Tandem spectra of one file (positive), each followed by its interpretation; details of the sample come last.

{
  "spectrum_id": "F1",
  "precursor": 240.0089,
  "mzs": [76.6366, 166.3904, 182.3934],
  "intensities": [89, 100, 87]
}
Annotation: Composition C8H11KNO3S+; not identified further. Another ion of the same compound would help confirm this. Much of the strong signal is not assigned to this ion. The spectrum may be mixed. Retention time: 6.8 min. Collision energy 50.

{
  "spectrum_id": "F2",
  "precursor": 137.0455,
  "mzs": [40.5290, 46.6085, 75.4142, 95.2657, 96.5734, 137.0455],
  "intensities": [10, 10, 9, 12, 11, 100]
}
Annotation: Best ion formula, uncertain: C5H5N4O+. A better scan would help confirm this. Retention time: 1.0 min. Collision energy 50.

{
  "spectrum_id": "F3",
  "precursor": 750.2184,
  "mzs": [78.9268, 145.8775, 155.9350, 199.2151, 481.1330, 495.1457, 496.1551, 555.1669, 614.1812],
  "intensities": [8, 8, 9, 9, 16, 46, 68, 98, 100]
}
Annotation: Ranked ion formulas (unconfirmed): C29H40N3O20+ (score 0.11, explains 77%). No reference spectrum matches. Retention time: 2.7 min. Collision energy 50.

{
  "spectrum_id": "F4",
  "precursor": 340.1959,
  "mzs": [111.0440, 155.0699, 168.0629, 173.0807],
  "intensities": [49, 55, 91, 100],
  "label": ["C6H7O2+", "C8H11O3+", "", "C8H13O4+"]
}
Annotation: Likely formula C14H26O8 ([M+NH4]+, ion C14H30NO8+). Retention time: 0.9 min. Collision energy 50.
Chance of each structure for C14H26O8 [M+NH4]+: bis[2-(2-hydroxyethoxy)ethyl] hexanedioate, O=C(CCCCC(=O)OCCOCCO)OCCOCCO 44% | O=C(O)CCCCC(=O)OCCOCCOCCOCCO 7% | something else 49%

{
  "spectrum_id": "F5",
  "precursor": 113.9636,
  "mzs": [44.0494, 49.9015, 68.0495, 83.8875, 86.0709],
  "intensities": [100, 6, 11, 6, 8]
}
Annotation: No formula scored well. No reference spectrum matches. The spectrum may be mixed. Retention time: 0.1 min. Collision energy 50.

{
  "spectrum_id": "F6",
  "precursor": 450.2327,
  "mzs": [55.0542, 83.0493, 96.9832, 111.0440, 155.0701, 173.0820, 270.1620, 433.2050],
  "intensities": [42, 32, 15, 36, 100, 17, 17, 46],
  "label": ["C4H7+", "C5H7O+", "", "C6H7O2+", "C8H11O3+", "", "C18H22O2+•", ""]
}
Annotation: [M+NH4]+ of C20H32O10; best candidate, uncertain: 1,4,7,14,17,20-hexaoxacyclohexacosane-8,13,21,26-tetrone, O=C1CCCCC(=O)OCCOCCOC(=O)CCCCC(=O)OCCOCCO1. Retention time: 0.8 min. Collision energy 50.
Chance of each structure for C20H32O10 [M+NH4]+: 1,4,7,14,17,20-hexaoxacyclohexacosane-8,13,21,26-tetrone, O=C1CCCCC(=O)OCCOCCOC(=O)CCCCC(=O)OCCOCCO1 56% | something else 44%

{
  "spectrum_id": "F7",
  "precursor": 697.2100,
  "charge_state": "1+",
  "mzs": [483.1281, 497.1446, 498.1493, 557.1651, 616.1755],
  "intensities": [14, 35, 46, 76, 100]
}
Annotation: Ranked ion formulas (unconfirmed): C33H38NaO15+ (score 0.24, explains 100%). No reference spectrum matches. Retention time: 4.2 min. Collision energy 50.

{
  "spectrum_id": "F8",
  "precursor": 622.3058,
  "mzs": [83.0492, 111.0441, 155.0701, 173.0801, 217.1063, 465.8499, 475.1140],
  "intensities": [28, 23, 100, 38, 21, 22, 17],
  "label": ["C5H7O+", "C6H7O2+", "C8H11O3+", "C8H13O4+", "C10H17O5+", "", ""]
}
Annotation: Best ion formula, uncertain: C28H48NO14+. Another ion of the same compound would help confirm this. Retention time: 0.8 min. Collision energy 50.

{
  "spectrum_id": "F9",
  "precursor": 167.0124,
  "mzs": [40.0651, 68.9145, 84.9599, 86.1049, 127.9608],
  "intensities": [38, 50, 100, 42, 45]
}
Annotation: Reads as inorganic or metal-containing ion. Retention time: 1.0 min. Collision energy 50.

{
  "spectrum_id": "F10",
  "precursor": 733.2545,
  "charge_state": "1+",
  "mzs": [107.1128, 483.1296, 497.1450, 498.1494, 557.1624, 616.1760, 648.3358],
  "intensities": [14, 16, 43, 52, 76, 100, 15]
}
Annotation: Ranked ion formulas (unconfirmed): C24H51N2O19P2+ (score 0.10, explains 83%). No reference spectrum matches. Retention time: 6.9 min. Collision energy 50.

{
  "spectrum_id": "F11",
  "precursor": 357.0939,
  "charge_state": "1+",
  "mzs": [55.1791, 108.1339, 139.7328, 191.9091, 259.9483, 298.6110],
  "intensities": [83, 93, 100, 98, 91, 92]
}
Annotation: Composition C14H22KO8+; not identified further. Another ion of the same compound would help confirm this. Much of the strong signal is not assigned to this ion. Retention time: 0.9 min. Collision energy 50.

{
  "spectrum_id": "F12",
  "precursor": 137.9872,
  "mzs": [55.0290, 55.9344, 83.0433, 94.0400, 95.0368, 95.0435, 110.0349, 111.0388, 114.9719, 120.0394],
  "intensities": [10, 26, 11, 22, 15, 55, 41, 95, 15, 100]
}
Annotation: No formula scored well. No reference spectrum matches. The spectrum may be mixed. Retention time: 2.6 min. Collision energy 50.

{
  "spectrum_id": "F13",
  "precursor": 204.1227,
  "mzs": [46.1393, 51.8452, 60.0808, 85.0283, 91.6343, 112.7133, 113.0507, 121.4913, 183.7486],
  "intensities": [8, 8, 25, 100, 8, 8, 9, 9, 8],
  "label": ["", "", "C3H10N+", "C4H5O2+", "", "", "", "", ""]
}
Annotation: Composition C9H18NO4+; not identified further. Retention time: 6.0 min. Collision energy 50.

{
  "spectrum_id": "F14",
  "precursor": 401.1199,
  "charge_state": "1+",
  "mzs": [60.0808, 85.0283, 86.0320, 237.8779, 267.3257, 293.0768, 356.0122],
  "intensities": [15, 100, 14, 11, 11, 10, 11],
  "label": ["", "C4H5O2+", "", "", "", "", ""]
}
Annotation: [M+K]+ of C16H26O9; best candidate, uncertain: O=C(O)CCCCC(=O)OCCOCCOC(=O)CCCCC(=O)O. Class: Carboxylic acids and derivatives. Another ion of the same compound would help confirm this. Retention time: 0.9 min. Collision energy 50.

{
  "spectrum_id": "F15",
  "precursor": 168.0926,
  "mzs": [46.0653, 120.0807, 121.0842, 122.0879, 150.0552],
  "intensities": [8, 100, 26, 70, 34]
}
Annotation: Likely formula C9H11NO2 ([M+H]+, ion C9H12NO2+). The selected precursor is its M+2 isotope peak. The spectrum may be mixed. Retention time: 4.8 min. Collision energy 50.

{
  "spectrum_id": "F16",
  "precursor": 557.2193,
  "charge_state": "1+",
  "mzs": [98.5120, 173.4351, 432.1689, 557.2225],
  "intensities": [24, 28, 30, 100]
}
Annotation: Composition C24H38NaO13+; not identified further. Another ion of the same compound would help confirm this. Retention time: 0.9 min. Collision energy 50.

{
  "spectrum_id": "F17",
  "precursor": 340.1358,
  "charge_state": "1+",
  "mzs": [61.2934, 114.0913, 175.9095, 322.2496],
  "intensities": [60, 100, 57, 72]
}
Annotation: Best ion formula, uncertain: C14H23NNaO7+. Another ion of the same compound would help confirm this. Much of the strong signal is not assigned to this ion. Retention time: 1.0 min. Collision energy 50.

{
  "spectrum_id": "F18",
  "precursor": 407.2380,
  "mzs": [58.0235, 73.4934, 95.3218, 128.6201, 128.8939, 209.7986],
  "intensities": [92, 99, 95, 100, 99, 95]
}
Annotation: Best ion formula, uncertain: C18H35N2O8+. Another ion of the same compound would help confirm this. Much of the strong signal is not assigned to this ion. The spectrum may be mixed. Retention time: 0.9 min. Collision energy 50.

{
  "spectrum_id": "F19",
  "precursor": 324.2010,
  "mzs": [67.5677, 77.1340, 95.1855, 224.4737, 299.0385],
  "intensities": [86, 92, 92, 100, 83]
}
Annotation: Best ion formula, uncertain: C14H30NO7+. Another ion of the same compound would help confirm this. Much of the strong signal is not assigned to this ion. Retention time: 0.9 min. Collision energy 50.

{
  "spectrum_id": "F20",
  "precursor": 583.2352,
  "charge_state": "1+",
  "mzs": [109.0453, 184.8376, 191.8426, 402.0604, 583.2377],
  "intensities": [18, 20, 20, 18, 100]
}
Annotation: Composition C26H40NaO13+; not identified further. Another ion of the same compound would help confirm this. Retention time: 0.8 min. Collision energy 50.

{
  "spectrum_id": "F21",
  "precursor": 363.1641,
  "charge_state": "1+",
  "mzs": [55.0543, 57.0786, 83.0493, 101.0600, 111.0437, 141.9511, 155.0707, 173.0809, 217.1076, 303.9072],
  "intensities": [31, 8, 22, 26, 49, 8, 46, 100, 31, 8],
  "label": ["C4H7+", "", "C5H7O+", "C5H9O2+", "C6H7O2+", "", "C8H11O3+", "C8H13O4+", "C10H17O5+", ""]
}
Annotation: [M+H]+ of C16H26O9; best candidate, uncertain: O=C(O)CCCCC(=O)OCCOCCOC(=O)CCCCC(=O)O. Class: Carboxylic acids and derivatives. Retention time: 0.9 min. Collision energy 50.
Chance of each structure for C16H26O9 [M+H]+: O=C(O)CCCCC(=O)OCCOCCOC(=O)CCCCC(=O)O 53% | something else 47%

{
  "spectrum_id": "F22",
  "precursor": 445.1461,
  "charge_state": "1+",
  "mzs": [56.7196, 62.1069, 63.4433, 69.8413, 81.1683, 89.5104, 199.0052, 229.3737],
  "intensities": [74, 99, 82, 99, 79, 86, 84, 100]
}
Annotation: Composition C18H30KO10+; not identified further. Another ion of the same compound would help confirm this. Much of the strong signal is not assigned to this ion. Retention time: 0.9 min. Collision energy 50.

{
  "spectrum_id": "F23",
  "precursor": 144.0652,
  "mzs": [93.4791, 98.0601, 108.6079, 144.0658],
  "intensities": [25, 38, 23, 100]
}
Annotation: Composition C6H10NO3+; not identified further. A better scan would help confirm this. The spectrum may be mixed. Retention time: 2.4 min. Collision energy 50.

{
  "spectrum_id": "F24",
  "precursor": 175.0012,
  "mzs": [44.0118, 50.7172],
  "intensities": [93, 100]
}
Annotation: Best ion formula, uncertain: C5H4KN4O+. Another ion of the same compound would help confirm this. Much of the strong signal is not assigned to this ion. Retention time: 5.2 min. Collision energy 50.

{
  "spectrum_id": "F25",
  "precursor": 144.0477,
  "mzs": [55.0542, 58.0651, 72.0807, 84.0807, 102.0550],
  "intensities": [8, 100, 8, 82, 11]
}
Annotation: Small ions: 84.0807 C5H10N+, 72.0807 C4H10N+, 58.0651 C3H8N+, 55.0542 C4H7+. Often a marker: 84.0807 (lysine or pipecolate immonium); isomers are possible. No formula scored well. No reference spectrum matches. The spectrum may be mixed. Retention time: 5.7 min. Collision energy 50.

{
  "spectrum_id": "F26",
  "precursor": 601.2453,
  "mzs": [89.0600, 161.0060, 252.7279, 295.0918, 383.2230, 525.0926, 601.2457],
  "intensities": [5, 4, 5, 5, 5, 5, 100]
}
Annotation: Composition C26H42NaO14+; not identified further. Another ion of the same compound would help confirm this. Retention time: 0.8 min. Collision energy 50.

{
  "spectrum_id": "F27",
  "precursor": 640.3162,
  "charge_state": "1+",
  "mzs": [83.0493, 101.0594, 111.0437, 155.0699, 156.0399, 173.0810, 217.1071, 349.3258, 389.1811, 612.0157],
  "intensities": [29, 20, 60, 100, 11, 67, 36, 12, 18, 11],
  "label": ["C5H7O+", "C5H9O2+", "C6H7O2+", "C8H11O3+", "", "C8H13O4+", "C10H17O5+", "", "C18H29O9+", ""]
}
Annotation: Likely formula C28H46O15 ([M+NH4]+, ion C28H50NO15+). Retention time: 0.8 min. Collision energy 50.

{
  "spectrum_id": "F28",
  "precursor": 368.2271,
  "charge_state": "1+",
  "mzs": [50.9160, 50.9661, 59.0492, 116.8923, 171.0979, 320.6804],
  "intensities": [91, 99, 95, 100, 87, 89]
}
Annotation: Best ion formula, uncertain: C16H34NO8+. Another ion of the same compound would help confirm this. Much of the strong signal is not assigned to this ion. Retention time: 0.9 min. Collision energy 50.

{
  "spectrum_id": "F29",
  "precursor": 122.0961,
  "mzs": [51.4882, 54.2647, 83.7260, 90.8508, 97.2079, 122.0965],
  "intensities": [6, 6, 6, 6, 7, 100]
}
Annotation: Composition C8H12N+; not identified further. A better scan would help confirm this. Retention time: 0.6 min. Collision energy 50.

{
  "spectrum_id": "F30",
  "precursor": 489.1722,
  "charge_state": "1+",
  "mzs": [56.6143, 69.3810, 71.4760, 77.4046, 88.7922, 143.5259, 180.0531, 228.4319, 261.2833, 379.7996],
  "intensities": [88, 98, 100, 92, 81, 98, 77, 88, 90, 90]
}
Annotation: Composition C20H34KO11+; not identified further. Another ion of the same compound would help confirm this. Much of the strong signal is not assigned to this ion. Retention time: 0.9 min. Collision energy 50.

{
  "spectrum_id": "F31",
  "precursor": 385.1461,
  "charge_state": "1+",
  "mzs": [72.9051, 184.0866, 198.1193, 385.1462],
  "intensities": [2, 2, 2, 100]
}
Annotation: Composition C16H26NaO9+; not identified further. Another ion of the same compound would help confirm this. Retention time: 0.9 min. Collision energy 50.

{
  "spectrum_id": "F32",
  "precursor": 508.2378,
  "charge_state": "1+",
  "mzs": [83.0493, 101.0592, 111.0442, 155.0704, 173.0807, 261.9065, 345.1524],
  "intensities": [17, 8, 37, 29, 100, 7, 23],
  "label": ["C5H7O+", "C5H9O2+", "C6H7O2+", "C8H11O3+", "C8H13O4+", "", ""]
}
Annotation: Likely formula C22H34O12 ([M+NH4]+, ion C22H38NO12+). Class: Carboxylic acids and derivatives. Retention time: 0.8 min. Collision energy 50.
Chance of each structure for C22H34O12 [M+NH4]+: O=C(O)CCCCC(=O)OCCOC(=O)CCCCC(=O)OCCOC(=O)CCCCC(=O)O (in silico) 19% | bis[2-[2-(4-oxobutanoyloxy)ethoxy]ethyl] hexanedioate, O=CCCC(=O)OCCOCCOC(=O)CCCCC(=O)OCCOCCOC(=O)CCC=O 3% | something else 78%

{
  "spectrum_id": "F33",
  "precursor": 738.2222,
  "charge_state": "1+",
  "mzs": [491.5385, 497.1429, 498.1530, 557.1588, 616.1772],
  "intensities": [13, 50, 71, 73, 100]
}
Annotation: Ranked ion formulas (unconfirmed): C33H40NO18+ (score 0.78, explains 91%). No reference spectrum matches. Retention time: 1.6 min. Collision energy 50.

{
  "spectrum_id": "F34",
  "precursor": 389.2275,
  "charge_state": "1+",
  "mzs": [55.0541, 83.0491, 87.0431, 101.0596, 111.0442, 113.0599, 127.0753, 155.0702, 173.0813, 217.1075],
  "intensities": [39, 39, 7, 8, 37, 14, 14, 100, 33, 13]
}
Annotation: Small ions: 155.0702 C8H11O3+, 127.0753 C7H11O2+, 113.0599 C6H9O2+, 111.0442 C6H7O2+, 101.0596 C5H9O2+, 83.0491 C5H7O+, 55.0541 C4H7+. No formula scored well. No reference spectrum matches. Retention time: 0.8 min. Collision energy 50.

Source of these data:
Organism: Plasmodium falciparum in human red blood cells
MS platform: Thermo Orbitrap Exploris 240
Strain: PfD7-GFP
Health: infected
Time: 12 h
Material: red blood cells
Treatment: vehicle (DMSO)
Sample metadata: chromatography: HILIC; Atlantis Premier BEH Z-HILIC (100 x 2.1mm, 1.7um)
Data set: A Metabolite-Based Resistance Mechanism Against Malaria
